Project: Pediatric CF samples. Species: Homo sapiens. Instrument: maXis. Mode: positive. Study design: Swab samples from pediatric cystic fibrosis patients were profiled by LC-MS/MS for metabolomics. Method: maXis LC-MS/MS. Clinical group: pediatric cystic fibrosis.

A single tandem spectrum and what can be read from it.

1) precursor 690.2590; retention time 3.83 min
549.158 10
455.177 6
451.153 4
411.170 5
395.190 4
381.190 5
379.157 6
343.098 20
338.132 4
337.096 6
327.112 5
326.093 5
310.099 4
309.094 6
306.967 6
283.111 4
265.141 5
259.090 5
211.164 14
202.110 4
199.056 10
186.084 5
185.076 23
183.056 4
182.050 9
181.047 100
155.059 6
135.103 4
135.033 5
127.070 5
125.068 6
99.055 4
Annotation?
Ion formula probably C30H44NO17+. A better scan would help confirm this. Some main peaks are unassigned, so the spectrum may be mixed.
